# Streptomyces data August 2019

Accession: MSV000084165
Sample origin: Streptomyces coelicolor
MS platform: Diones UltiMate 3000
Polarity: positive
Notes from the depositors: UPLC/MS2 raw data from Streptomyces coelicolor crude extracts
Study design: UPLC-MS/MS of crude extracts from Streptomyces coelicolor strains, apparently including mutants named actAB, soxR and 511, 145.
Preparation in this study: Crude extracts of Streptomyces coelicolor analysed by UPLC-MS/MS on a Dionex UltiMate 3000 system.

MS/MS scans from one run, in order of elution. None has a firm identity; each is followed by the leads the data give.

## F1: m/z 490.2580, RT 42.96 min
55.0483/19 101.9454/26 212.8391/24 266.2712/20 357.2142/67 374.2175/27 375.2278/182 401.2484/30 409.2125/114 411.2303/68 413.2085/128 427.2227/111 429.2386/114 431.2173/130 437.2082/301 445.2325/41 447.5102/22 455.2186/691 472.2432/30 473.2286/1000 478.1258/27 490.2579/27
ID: Main product ions: 473.2286 C25H33N2O7+, 455.2186 C25H31N2O6+. Ion formula probably C25H36N3O7+. Confidence 0.61.

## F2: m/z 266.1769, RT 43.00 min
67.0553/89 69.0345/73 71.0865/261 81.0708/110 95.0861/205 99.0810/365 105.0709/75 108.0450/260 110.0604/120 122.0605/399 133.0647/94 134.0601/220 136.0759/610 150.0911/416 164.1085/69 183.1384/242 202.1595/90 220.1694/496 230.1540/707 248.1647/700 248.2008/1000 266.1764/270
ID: Peaks explained: 248.1647 C15H22NO2+, 230.1540 C15H20NO+, 220.1694 C14H22NO+, 150.0911 C9H12NO+, 136.0759 C8H10NO+, 122.0605 C7H8NO+. Ion C15H24NO3+, likely [M+H]+ of C15H23NO3; structure open. Confidence 0.84.

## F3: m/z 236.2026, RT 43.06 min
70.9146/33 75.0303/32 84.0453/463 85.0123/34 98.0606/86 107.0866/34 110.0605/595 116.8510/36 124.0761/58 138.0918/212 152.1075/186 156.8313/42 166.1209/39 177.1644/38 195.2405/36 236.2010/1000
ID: Assigned ions: 138.0918 C8H12NO+, 110.0605 C6H8NO+, 84.0453 C4H6NO+. Ion C15H26NO+, likely [M+H]+ of C15H25NO; structure open. Confidence 0.72.

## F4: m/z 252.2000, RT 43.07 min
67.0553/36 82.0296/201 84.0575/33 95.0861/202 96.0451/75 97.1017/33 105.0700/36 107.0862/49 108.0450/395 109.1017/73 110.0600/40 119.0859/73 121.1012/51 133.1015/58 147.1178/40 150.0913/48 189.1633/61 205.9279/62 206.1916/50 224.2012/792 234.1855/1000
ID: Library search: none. No formula scored well.

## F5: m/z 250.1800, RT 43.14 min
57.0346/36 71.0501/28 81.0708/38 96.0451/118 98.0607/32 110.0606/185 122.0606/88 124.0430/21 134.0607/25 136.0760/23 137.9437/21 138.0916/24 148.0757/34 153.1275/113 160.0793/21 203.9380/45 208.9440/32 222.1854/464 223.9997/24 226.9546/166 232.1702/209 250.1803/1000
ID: Peaks explained: 232.1702 C15H22NO+, 222.1854 C14H24NO+, 110.0606 C6H8NO+, 96.0451 C5H6NO+. Ion formula probably C15H24NO2+. Confidence 0.80.

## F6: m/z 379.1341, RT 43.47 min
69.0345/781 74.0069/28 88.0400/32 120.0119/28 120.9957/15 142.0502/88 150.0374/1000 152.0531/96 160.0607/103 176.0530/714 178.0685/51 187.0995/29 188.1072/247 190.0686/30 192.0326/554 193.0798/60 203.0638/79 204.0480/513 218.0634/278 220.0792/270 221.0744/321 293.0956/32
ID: Peaks explained: 192.0326 C6H10NO4S+, 176.0530 C10H10NS+, 150.0374 C8H8NS+, 69.0345 C4H5O+. Ion formula probably C18H23N2O5S+. Confidence 0.64.

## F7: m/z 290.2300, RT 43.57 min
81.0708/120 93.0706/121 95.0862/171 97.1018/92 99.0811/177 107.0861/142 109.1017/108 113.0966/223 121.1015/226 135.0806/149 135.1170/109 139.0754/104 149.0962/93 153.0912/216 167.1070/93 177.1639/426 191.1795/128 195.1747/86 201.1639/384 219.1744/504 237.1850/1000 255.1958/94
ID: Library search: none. No formula scored well. Low-mass fragments fit 81.0708 C6H9+.

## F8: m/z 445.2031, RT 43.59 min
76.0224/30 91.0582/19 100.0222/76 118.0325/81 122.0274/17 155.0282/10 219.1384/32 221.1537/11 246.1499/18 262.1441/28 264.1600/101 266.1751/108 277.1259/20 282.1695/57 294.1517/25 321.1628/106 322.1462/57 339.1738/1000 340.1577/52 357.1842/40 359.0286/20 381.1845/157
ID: Peaks explained: 381.1845 C19H29N2O4S+, 339.1738 C17H27N2O3S+, 266.1751 C15H24NO3+. Ion formula probably C20H33N2O7S+. Confidence 0.53.

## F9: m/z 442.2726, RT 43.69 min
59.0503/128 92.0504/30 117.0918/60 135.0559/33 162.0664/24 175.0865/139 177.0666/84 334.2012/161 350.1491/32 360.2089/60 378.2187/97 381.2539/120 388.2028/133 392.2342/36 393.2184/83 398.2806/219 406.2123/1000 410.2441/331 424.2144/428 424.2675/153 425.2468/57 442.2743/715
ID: Main product ions: 410.2441 C24H32N3O3+, 398.2806 C24H36N3O2+. Ion formula probably C25H36N3O4+.

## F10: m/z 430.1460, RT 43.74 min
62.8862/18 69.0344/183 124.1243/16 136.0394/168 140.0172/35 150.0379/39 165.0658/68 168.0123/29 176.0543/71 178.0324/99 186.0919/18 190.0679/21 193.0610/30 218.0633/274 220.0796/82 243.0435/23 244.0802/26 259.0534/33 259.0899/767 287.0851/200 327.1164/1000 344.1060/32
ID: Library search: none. Formula candidates: C21H24N3O5S+ 0.58. Top candidate: [M+H]+ of C21H23N3O5S. If C21H24N3O5S+: assigned ions: 327.1164 C18H19N2O2S+, 287.0851 C15H15N2O2S+, 259.0899 C14H15N2OS+, 218.0633 C12H12NOS+, 136.0394 C7H6NO2+, 69.0344 C4H5O+.

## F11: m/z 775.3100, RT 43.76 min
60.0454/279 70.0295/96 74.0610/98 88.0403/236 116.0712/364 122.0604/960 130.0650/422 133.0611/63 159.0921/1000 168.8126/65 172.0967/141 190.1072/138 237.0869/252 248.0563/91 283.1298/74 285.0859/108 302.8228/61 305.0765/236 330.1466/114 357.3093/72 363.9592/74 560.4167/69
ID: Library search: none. No formula scored well. Low-mass fragments fit 159.0921 C10H11N2+, 130.0650 C9H8N+, 116.0712 C5H10NO2+.

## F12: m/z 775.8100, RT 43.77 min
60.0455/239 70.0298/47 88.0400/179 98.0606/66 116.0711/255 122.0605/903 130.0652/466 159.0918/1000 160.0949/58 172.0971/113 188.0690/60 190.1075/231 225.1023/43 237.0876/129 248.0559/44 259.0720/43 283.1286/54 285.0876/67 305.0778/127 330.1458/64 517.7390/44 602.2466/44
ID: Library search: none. No formula scored well. Low-mass fragments fit 159.0918 C10H11N2+, 130.0652 C9H8N+, 122.0605 C7H8NO+.

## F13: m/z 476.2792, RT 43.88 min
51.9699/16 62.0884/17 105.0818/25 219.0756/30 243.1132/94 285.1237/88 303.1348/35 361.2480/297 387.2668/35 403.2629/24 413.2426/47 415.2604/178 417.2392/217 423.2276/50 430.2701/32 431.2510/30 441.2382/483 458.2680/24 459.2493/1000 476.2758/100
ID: Peaks explained: 459.2493 C25H35N2O6+, 441.2382 C25H33N2O5+, 417.2392 C23H33N2O5+, 361.2480 C21H33N2O3+. Ion formula probably C25H38N3O6+. Confidence 0.80.

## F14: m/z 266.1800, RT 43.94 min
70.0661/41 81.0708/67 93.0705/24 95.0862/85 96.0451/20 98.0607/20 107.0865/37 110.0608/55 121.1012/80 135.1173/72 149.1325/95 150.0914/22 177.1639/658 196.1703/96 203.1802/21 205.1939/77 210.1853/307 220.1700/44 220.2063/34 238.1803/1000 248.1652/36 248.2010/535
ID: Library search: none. No formula scored well.

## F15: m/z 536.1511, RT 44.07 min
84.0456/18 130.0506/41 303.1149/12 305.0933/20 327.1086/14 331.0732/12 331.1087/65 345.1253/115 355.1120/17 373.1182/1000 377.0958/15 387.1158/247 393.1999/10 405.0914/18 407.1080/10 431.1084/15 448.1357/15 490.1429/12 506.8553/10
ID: Peaks explained: 373.1182 C22H17N2O4+, 345.1253 C21H17N2O3+, 331.1087 C20H15N2O3+. Ion formula probably C27H26N3O7S+. Confidence 0.68.

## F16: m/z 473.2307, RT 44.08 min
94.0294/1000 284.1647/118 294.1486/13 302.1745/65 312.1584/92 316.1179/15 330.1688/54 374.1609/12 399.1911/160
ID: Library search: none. Formula candidates: C25H33N2O7+ 0.37. Low-mass fragments fit 94.0294 C5H4NO+.

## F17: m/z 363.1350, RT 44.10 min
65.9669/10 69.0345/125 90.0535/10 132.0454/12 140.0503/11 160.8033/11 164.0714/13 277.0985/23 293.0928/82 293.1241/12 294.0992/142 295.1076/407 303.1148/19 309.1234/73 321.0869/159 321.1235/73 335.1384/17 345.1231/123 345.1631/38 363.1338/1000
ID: Fragments: 345.1231 C21H17N2O3+, 321.0869 C18H13N2O4+, 295.1076 C17H15N2O3+, 69.0345 C4H5O+. Ion C21H19N2O4+, likely [M+H]+ of C21H18N2O4; structure open. Confidence 0.79.

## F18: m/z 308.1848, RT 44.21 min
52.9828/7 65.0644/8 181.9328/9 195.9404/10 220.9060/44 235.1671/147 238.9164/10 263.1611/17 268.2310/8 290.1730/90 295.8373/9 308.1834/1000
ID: Ion C15H27NNaO4+, likely [M+Na]+ of C15H27NO4; structure open. Another ion of the same compound would help confirm this. Confidence 0.88.

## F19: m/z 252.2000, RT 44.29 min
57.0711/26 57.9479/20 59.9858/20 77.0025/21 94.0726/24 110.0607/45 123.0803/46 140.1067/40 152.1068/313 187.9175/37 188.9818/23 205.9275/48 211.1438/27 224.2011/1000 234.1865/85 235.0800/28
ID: Peaks explained: 234.1865 C15H24NO+, 224.2011 C14H26NO+, 152.1068 C9H14NO+, 123.0803 C8H11O+. Ion formula probably C15H26NO2+. Confidence 0.77.

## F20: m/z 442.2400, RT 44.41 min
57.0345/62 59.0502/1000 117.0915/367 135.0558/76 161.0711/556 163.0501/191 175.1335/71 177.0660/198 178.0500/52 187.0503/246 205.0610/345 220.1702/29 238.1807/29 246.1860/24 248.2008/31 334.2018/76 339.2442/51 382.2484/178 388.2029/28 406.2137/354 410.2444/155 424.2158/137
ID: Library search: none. Formula candidates: C21H36N3O5S+ 0.11. Low-mass fragments fit 117.0915 C6H13O2+, 59.0502 C3H7O+, 57.0345 C3H5O+.

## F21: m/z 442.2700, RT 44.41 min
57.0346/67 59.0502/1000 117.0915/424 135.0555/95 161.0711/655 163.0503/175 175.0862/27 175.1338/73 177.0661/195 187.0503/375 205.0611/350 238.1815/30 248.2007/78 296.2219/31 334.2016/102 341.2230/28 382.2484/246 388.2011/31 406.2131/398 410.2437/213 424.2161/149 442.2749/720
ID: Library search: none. No formula scored well. Neutral losses: CH4O to 410.2437, C2H4O2 to 382.2484. Low-mass fragments fit 117.0915 C6H13O2+, 59.0502 C3H7O+, 57.0346 C3H5O+.

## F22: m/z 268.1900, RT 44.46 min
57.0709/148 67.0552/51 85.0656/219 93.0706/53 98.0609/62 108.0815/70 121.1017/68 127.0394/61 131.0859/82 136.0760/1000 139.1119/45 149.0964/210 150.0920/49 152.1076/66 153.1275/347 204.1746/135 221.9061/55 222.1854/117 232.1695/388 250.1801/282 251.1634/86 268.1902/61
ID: Peaks explained: 232.1695 C15H22NO+, 153.1275 C10H17O+, 136.0760 C8H10NO+. Ion C15H26NO3+, likely [M+H]+ of C15H25NO3; structure open. Confidence 0.72.
